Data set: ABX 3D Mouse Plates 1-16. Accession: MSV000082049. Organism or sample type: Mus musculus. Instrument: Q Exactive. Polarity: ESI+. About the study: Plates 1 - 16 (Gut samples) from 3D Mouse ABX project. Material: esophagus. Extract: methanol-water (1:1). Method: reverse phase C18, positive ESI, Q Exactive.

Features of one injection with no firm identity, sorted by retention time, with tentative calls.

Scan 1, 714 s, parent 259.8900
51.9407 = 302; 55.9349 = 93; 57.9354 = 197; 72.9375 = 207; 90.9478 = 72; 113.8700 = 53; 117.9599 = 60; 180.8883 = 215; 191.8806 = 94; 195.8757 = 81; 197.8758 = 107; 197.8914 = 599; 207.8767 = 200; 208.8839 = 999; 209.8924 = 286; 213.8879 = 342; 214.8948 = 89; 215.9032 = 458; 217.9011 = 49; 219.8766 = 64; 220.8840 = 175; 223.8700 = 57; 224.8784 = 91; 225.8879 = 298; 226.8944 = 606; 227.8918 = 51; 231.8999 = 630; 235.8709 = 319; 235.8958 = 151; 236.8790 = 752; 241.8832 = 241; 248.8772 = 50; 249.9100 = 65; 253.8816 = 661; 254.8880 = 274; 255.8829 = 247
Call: Reads as inorganic or metal-containing ion.

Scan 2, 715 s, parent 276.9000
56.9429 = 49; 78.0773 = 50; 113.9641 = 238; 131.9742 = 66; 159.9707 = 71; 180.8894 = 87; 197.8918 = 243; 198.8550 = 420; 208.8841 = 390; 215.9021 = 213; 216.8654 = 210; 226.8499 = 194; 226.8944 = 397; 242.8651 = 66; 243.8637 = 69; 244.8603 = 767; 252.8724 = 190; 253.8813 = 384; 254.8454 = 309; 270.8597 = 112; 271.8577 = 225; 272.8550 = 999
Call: Reads as inorganic or metal-containing ion.

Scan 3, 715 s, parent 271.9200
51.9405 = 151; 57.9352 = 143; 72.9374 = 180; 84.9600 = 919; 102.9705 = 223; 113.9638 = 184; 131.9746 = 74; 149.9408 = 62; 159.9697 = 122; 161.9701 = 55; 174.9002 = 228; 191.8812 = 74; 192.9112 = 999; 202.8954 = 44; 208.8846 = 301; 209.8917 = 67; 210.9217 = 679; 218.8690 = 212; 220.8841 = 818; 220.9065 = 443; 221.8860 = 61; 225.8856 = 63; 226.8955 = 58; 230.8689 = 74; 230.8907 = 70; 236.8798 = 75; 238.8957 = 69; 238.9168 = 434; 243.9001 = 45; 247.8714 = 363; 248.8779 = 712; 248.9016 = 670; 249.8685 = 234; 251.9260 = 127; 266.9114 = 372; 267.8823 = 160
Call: Reads as inorganic or metal-containing ion.
